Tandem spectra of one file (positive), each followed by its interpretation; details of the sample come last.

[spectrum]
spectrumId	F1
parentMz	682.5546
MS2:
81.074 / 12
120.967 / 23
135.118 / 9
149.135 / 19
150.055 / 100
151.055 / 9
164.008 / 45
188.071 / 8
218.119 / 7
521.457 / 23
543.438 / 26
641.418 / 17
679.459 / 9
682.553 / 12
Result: Tentatively CC(C)=CCCC(C)=CCCC(C)=CCCC(C)=CCCC(C)=CCCC(C)=CCCC(C)=CCCC(C)=CCc1cc(C(=O)O)ccc1N (C47H71NO2, [M+H]+). Much of the strong signal is not assigned to this ion. Retention time: 8.9 min.

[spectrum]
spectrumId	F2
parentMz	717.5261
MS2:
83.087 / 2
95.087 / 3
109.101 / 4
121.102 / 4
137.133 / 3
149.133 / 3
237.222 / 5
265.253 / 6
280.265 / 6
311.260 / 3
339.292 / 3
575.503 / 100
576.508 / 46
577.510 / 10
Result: Best ion formula, uncertain: C39H75NO8P+. What was isolated is the M+1 isotope of that ion. Retention time: 6.6 min.

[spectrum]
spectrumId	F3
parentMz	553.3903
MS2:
263.199 / 8 <C15H28NaO2+>
312.174 / 2
313.182 / 100 <C15H30NaO3S+>
314.185 / 18
315.179 / 8
550.629 / 3
553.390 / 49 <precursor>
Result: Ion C30H58NaO5S+, likely [M+Na]+ of C30H58O5S; structure open. Retention time: 7.5 min.
Possible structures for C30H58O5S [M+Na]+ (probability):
Didodecyl 3,3'-sulphinylbispropionate, CCCCCCCCCCCCOC(=O)CC[S+]([O-])CCC(=O)OCCCCCCCCCCCC (0.37)
not listed (0.63)

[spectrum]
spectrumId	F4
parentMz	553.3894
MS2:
263.201 / 8
312.172 / 4
313.181 / 100 <C15H30NaO3S+>
314.184 / 17
315.178 / 7
550.629 / 14
551.363 / 6
551.636 / 5
553.390 / 37 <precursor>
Result: Best ion formula, uncertain: C30H58NaO5S+. Retention time: 7.6 min.
Possible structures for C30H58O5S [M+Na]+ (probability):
Didodecyl 3,3'-sulphinylbispropionate, CCCCCCCCCCCCOC(=O)CC[S+]([O-])CCC(=O)OCCCCCCCCCCCC (0.37)
not listed (0.63)

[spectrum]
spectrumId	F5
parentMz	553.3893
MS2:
133.088 / 6
137.061 / 5 <C8H9O2+>
263.198 / 9 <C15H28NaO2+>
313.181 / 100 <C15H30NaO3S+>
314.184 / 22
550.625 / 19
551.359 / 16
551.633 / 18
553.391 / 36 <precursor>
Result: Best ion formula, uncertain: C30H58NaO5S+. Retention time: 7.6 min.
Possible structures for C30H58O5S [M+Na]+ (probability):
Didodecyl 3,3'-sulphinylbispropionate, CCCCCCCCCCCCOC(=O)CC[S+]([O-])CCC(=O)OCCCCCCCCCCCC (0.37)
not listed (0.63)

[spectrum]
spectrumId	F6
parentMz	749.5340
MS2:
81.070 / 6 <C6H9+>
97.102 / 6 <C7H13+>
109.104 / 5
239.237 / 10 <C16H31O+>
265.253 / 13 <C18H33O+>
313.274 / 8 <C19H37O3+>
577.521 / 100 <C37H69O4+ loss of C3H9O6P>
578.523 / 30
579.547 / 6
Result: Best ion formula, uncertain: C40H78O10P+. Retention time: 5.3 min.

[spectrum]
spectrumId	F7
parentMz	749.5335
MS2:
95.086 / 11 <C7H11+>
97.103 / 5 <C7H13+>
109.102 / 6 <C8H13+>
113.097 / 4 <C7H13O+>
239.236 / 5
265.269 / 5
313.276 / 9 <C19H37O3+>
577.519 / 100 <C37H69O4+ loss of C3H9O6P>
578.525 / 48
579.528 / 8
Result: Best ion formula, uncertain: C40H78O10P+. Retention time: 5.5 min.

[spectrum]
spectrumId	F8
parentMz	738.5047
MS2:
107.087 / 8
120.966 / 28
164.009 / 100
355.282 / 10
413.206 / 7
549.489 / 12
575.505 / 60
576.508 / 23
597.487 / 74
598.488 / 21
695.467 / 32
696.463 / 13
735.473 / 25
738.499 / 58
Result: Neutral losses: C3H6 to 696.463, C2H8NO4P to 597.487. By mass alone: 107.087 C8H11+. Retention time: 6.8 min.

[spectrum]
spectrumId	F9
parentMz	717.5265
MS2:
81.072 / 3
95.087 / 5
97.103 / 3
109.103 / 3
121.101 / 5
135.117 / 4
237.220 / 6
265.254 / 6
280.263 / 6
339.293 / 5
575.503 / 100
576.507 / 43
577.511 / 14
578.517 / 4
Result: Ion formula C39H75NO8P+; adduct and structure open. Likely class: Glycerophospholipids. What was isolated is the M+1 isotope of that ion. Retention time: 7.4 min.

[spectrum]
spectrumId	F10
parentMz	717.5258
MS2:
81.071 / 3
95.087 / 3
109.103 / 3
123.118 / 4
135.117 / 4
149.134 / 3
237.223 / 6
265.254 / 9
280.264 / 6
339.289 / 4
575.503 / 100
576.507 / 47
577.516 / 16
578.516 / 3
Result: Best ion formula, uncertain: C39H75NO8P+. Likely class: Glycerophospholipids. What was isolated is the M+1 isotope of that ion. Retention time: 7.4 min.

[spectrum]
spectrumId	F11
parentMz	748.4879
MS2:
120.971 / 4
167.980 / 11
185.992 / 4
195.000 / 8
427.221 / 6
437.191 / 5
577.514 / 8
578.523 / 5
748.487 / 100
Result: Best ion formula, uncertain: C40H72NNaO8P+. Retention time: 8.1 min.

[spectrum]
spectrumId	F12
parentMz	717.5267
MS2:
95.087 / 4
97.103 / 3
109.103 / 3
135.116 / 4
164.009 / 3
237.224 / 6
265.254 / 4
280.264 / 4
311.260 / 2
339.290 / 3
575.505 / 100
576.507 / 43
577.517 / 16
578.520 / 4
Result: Best ion formula, uncertain: C39H75NO8P+. What was isolated is the M+1 isotope of that ion. Retention time: 7.3 min.

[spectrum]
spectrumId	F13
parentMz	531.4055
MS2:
85.103 / 15 <C6H13+>
105.001 / 100 <C3H5O2S+>
119.084 / 20
177.022 / 14 <C6H9O4S+>
Result: Best ion formula, uncertain: C30H59O5S+. Retention time: 7.6 min.
Possible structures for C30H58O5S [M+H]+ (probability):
Didodecyl 3,3'-sulphinylbispropionate, CCCCCCCCCCCCOC(=O)CC[S+]([O-])CCC(=O)OCCCCCCCCCCCC (0.30)
not listed (0.70)

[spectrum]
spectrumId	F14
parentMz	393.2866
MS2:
209.129 / 7 <C11H17N2O2+ loss of C10H20N2O>
257.170 / 3
292.202 / 9 <C16H26N3O2+ loss of C5H11NO>
293.190 / 8 <C16H25N2O3+ loss of C5H12N2>
294.192 / 3
302.188 / 11
303.190 / 5
358.253 / 4
376.261 / 100 <C21H34N3O3+ loss of NH3>
377.263 / 31
Result: Tentatively CC(C)(C)C(=O)Nc1cc(NC(=O)C(C)(C)C)cc(NC(=O)C(C)(C)C)c1 (C21H33N3O3, [M+NH4]+). Likely class: Benzene and substituted derivatives. Retention time: 4.6 min.
Possible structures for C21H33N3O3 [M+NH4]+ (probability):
CC(C)(C)C(=O)Nc1cc(NC(=O)C(C)(C)C)cc(NC(=O)C(C)(C)C)c1 (0.67)
N-[3,5-bis(2-methylbutanoylamino)phenyl]-2-methylbutanamide, CCC(C)C(=O)Nc1cc(NC(=O)C(C)CC)cc(NC(=O)C(C)CC)c1 (0.05)
not listed (0.28)

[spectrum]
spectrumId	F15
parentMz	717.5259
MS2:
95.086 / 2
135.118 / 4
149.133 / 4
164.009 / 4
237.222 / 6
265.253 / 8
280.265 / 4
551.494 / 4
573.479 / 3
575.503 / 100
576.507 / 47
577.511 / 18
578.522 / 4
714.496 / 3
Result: Ion formula C39H75NO8P+; adduct and structure open. Likely class: Glycerophospholipids. What was isolated is the M+1 isotope of that ion. Retention time: 7.4 min.

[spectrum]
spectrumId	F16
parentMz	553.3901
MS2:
263.203 / 4 <C17H27O2+>
264.202 / 2
312.174 / 2
313.182 / 100 <C15H30NaO3S+>
314.186 / 18
315.182 / 4
550.629 / 6
551.349 / 2
551.634 / 4
553.389 / 39 <precursor>
Result: Ion C30H58NaO5S+, likely [M+Na]+ of C30H58O5S; structure open. Retention time: 7.6 min.
Possible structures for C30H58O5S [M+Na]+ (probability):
Didodecyl 3,3'-sulphinylbispropionate, CCCCCCCCCCCCOC(=O)CC[S+]([O-])CCC(=O)OCCCCCCCCCCCC (0.37)
not listed (0.63)

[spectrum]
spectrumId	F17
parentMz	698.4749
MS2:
120.967 / 4
121.102 / 5 <C9H13+>
135.118 / 5 <C10H15+>
164.011 / 10
237.220 / 4 <C14H30NaO+>
280.263 / 4
311.262 / 4 <C19H35O3+>
325.275 / 3
535.470 / 8
557.457 / 8 <C34H62NaO4+ loss of C2H8NO4P>
561.487 / 100 <C34H66NaO4+ loss of C2H4NO4P>
562.494 / 11
655.435 / 4
698.473 / 5 <precursor>
Result: Likely the lipid PE 31:1 (C36H70NO8P, [M+Na]+). This ion alone may not settle the call. Retention time: 6.5 min.

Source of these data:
Organism or sample type: Escherichia coli
Mass spectrometer: impact HD
Preparation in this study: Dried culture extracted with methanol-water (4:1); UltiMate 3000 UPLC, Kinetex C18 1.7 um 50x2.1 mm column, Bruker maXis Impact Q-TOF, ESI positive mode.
Extract: methanol-water (4:1)
Data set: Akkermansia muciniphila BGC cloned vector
